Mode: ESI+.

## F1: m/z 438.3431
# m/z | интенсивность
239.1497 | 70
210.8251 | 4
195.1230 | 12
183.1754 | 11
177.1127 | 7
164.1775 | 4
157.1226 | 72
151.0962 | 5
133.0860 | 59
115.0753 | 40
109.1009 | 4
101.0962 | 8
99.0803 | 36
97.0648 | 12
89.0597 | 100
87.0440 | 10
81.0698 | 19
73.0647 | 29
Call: Ion formula probably C22H48NO7+. RT 9.8 min.
Ranked candidates for C22H44O7 [M+NH4]+: 3,6,9,12,15-Pentaoxaheptacosanoicacid, CCCCCCCCCCCCOCCOCCOCCOCCOCC(=O)O: 10%; other: 90%
Annotated peaks: 73.0647 C4H9O+; 81.0698 C6H9+; 87.0440 C4H7O2+; 89.0597 C4H9O2+; 97.0648 C6H9O+; 99.0803 C6H11O+; 101.0962 C6H13O+; 115.0753 C6H11O2+; 133.0860 C6H13O3+; 151.0962 C6H15O4+; 157.1226 C9H17O2+; 177.1127 C8H17O4+; 195.1230 C8H19O5+; 239.1497 C10H23O6+

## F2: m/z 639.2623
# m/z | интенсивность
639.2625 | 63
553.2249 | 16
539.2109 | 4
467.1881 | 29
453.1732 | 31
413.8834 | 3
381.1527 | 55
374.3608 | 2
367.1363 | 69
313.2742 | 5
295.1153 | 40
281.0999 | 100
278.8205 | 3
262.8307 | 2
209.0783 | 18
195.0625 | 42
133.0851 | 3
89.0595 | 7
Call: Small ions: 89.0595 C4H9O2+. Formula candidates: C29H44NaO14+ (score 0.26, explains 89%). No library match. RT 9.9 min.

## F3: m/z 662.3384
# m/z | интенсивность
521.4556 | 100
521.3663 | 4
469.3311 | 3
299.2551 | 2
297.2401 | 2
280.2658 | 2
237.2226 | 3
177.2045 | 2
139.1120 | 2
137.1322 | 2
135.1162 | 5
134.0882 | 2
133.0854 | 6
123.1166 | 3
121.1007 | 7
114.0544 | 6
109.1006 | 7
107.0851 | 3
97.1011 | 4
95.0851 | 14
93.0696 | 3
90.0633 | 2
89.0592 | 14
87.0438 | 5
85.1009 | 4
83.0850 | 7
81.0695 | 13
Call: Small ions: 121.1007 C9H13+, 114.0544 C5H8NO2+, 109.1006 C8H13+, 95.0851 C7H11+, 89.0592 C4H9O2+, 87.0438 C4H7O2+, 83.0850 C6H11+, 81.0695 C6H9+. No formula scored well. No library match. RT 9.9 min.

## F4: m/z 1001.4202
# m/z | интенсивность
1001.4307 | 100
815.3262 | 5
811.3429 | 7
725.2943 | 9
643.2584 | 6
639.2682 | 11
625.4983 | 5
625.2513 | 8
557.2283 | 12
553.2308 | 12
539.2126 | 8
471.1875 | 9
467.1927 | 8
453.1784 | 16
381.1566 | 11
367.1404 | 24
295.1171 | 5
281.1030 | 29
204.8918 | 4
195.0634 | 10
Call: Ion formula probably C45H70NaO23+. RT 9.9 min.
Annotated peaks: 195.0634 C8H12NaO4+; 281.1030 C14H17O6+; 295.1171 C15H19O6+; 367.1404 C18H23O8+; 467.1927 C23H31O10+; 471.1875 C22H31O11+; 557.2283 C19H41O18+; 625.2513 C30H41O14+; 639.2682 C24H47O19+; 1001.4307 precursor

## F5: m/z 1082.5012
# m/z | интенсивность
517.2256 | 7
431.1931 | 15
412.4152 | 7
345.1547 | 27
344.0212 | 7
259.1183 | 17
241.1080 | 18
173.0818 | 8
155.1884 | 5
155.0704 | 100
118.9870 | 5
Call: Ion formula probably C49H80NO25+. RT 10.0 min.
Annotated peaks: 155.0704 C8H11O3+; 173.0818 C8H13O4+; 241.1080 C12H17O5+; 259.1183 C12H19O6+; 345.1547 C16H25O8+; 412.4152 C26H54NO2+; 431.1931 C23H29NO7+•; 517.2256 C24H37O12+

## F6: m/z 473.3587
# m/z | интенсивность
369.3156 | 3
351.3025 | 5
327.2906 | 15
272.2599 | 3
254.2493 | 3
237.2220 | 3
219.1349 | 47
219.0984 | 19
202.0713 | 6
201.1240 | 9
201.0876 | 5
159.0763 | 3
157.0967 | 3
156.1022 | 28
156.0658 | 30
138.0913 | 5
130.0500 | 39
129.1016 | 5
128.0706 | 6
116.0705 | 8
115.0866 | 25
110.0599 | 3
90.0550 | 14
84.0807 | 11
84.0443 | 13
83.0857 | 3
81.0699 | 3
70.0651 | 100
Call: Small ions: 156.1022 C8H14NO2+, 156.0658 C7H10NO3+, 130.0500 C5H8NO3+, 128.0706 C6H10NO2+, 116.0705 C5H10NO2+, 115.0866 C5H11N2O+, 90.0550 C3H8NO2+, 84.0807 C5H10N+, 84.0443 C4H6NO+, 70.0651 C4H8N+. Often a marker: 70.0651 (proline immonium); isomers are possible. No formula scored well. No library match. RT 10.0 min.

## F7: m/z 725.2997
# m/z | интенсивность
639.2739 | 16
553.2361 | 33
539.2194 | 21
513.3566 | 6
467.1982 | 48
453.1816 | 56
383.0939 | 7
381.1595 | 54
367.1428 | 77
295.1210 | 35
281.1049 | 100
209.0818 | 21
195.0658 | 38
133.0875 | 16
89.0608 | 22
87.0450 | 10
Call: Formula candidates: C30H49N2O18+ (score 0.11, explains 84%). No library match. RT 10.0 min.

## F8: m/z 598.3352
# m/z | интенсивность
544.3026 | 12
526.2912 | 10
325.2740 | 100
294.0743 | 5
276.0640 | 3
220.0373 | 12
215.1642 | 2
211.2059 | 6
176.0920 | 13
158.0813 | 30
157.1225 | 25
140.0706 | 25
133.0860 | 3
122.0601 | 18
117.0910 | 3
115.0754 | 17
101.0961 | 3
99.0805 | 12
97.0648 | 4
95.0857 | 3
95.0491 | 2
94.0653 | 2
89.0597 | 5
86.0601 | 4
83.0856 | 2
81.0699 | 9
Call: Neutral losses: 3 H2O to 544.3026. Formula candidates: C27H53NO11P+ (score 0.61, explains 100%); C32H49NNaO8+ (score 0.18, explains 100%). The first would be C27H52NO11P as [M+H]+. Assuming C27H53NO11P+: fragment formulas: 544.3026 C27H47NO8P+, 526.2912 C27H45NO7P+, 325.2740 C20H37O3+, 294.0743 C10H17NO7P+, 220.0373 C7H11NO5P+, 211.2059 C14H27O+, 176.0920 C7H14NO4+, 158.0813 C7H12NO3+, 157.1225 C9H17O2+, 140.0706 C7H10NO2+, 122.0601 C7H8NO+, 115.0754 C6H11O2+, 99.0805 C6H11O+, 97.0648 C6H9O+, 89.0597 C4H9O2+, 81.0699 C6H9+. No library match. RT 10.0 min.

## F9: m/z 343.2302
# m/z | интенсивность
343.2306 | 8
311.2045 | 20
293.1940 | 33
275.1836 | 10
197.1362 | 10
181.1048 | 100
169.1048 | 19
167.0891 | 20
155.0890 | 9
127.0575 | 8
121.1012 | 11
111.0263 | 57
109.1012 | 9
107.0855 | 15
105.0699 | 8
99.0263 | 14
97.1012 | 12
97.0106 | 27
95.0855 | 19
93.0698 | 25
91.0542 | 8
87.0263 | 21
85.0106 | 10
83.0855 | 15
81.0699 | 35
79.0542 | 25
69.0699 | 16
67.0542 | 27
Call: Small ions: 121.1012 C9H13+, 109.1012 C8H13+, 107.0855 C8H11+, 105.0699 C8H9+, 97.1012 C7H13+, 95.0855 C7H11+, 93.0698 C7H9+, 91.0542 C7H7+, 83.0855 C6H11+, 81.0699 C6H9+, 79.0542 C6H7+, 69.0699 C5H9+, 67.0542 C5H7+. Formula candidates: C19H35O3S+ (score 0.36, explains 100%). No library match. RT 10.1 min.

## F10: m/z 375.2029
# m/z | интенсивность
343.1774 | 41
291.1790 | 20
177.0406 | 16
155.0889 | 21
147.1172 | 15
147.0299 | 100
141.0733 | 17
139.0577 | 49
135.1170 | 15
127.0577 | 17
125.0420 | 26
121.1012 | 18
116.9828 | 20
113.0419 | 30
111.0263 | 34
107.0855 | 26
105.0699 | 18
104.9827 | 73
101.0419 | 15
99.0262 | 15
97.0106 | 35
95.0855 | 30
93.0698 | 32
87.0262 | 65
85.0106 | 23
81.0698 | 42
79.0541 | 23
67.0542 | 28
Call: Small ions: 147.1172 C11H15+, 135.1170 C10H15+, 121.1012 C9H13+, 107.0855 C8H11+, 105.0699 C8H9+, 95.0855 C7H11+, 93.0698 C7H9+, 81.0698 C6H9+, 79.0541 C6H7+, 67.0542 C5H7+. Formula candidates: C19H35O3S2+ (score 0.39, explains 100%). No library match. RT 10.1 min.

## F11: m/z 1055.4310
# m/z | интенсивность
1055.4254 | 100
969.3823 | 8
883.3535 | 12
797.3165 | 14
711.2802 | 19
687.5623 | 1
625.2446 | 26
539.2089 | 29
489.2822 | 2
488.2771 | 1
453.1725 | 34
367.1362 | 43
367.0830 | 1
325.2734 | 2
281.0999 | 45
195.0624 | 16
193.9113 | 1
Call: Ion formula probably C48H72NaO24+. RT 10.1 min.
Annotated peaks: 195.0624 C8H12NaO4+; 281.0999 C12H18NaO6+; 325.2734 C20H37O3+; 367.1362 C16H24NaO8+; 453.1725 C20H30NaO10+; 625.2446 C28H42NaO14+; 711.2802 C32H48NaO16+; 797.3165 C36H54NaO18+; 883.3535 C40H60NaO20+; 1055.4254 precursor

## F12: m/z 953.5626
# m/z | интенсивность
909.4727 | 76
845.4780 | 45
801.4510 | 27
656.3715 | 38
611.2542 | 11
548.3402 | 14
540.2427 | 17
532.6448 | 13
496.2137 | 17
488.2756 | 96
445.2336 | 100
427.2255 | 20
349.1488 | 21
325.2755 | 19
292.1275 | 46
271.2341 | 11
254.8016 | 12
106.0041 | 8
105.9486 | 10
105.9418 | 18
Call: Ion formula probably C44H88N2NaO14P2+. This scan alone may not settle the call. RT 10.1 min.
Annotated peaks: 292.1275 C10H24NNaO5P+

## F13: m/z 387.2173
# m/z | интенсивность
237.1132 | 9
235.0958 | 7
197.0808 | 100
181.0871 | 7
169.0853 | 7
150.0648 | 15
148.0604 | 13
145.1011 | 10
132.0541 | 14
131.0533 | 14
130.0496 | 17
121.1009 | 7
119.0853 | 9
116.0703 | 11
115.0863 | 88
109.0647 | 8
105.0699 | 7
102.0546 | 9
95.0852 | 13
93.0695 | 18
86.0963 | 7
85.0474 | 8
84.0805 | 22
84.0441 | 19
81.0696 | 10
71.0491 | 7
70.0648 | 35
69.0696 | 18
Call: Small ions: 145.1011 C11H13+, 130.0496 C5H8NO3+, 121.1009 C9H13+, 119.0853 C9H11+, 116.0703 C5H10NO2+, 115.0863 C5H11N2O+, 109.0647 C7H9O+, 105.0699 C8H9+, 102.0546 C4H8NO2+, 95.0852 C7H11+, 93.0695 C7H9+, 86.0963 C5H12N+, 84.0805 C5H10N+, 84.0441 C4H6NO+, 81.0696 C6H9+, 71.0491 C4H7O+, 70.0648 C4H8N+, 69.0696 C5H9+. Often a marker: 84.0805 (lysine or pipecolate immonium), 84.0441 (glutamate or glutamine fragment), 70.0648 (proline immonium); isomers are possible. No formula scored well. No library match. RT 10.2 min.

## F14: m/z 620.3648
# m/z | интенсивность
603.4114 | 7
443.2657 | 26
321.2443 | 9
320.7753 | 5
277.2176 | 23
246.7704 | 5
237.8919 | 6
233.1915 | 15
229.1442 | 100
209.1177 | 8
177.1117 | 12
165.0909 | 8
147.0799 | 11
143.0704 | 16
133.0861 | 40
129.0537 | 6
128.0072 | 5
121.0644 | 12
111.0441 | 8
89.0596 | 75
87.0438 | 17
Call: Ion formula probably C30H54NO12+. The call may need more than this one scan. RT 10.2 min.
Annotated peaks: 87.0438 C4H7O2+; 89.0596 C4H9O2+; 111.0441 C6H7O2+; 121.0644 C8H9O+; 129.0537 C6H9O3+; 133.0861 C6H13O3+; 143.0704 C7H11O3+; 147.0799 C10H11O+; 165.0909 C10H13O2+; 177.1117 C8H17O4+; 209.1177 C12H17O3+; 229.1442 C12H21O4+; 443.2657 C23H39O8+

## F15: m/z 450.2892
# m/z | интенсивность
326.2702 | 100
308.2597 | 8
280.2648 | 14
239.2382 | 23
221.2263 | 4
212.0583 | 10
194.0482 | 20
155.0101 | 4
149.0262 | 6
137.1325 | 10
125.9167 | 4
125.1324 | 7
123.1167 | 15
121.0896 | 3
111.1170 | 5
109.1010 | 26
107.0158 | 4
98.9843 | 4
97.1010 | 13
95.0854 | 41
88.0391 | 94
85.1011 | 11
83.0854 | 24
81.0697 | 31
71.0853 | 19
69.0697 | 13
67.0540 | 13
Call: Likely formula C22H43NO6S ([M+H]+, ion C22H44NO6S+). RT 10.2 min.
Annotated peaks: 67.0540 C5H7+; 69.0697 C5H9+; 71.0853 C5H11+; 81.0697 C6H9+; 83.0854 C6H11+; 85.1011 C6H13+; 88.0391 C3H6NO2+; 95.0854 C7H11+; 97.1010 C7H13+; 107.0158 C3H7O2S+; 109.1010 C8H13+; 111.1170 C8H15+; 123.1167 C9H15+; 125.1324 C9H17+; 137.1325 C10H17+; 149.0262 C5H9O3S+; 194.0482 C6H12NO4S+; 212.0583 C6H14NO5S+; 221.2263 C16H29+; 308.2597 C19H34NO2+; 326.2702 C19H36NO3+

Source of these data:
Organism or sample type: Burkholderia
MS platform: Orbitrap ID-X
Method: Orbitrap ID-X LC-MS/MS
Medium: M20
Extract: methanol pellet extraction
Title: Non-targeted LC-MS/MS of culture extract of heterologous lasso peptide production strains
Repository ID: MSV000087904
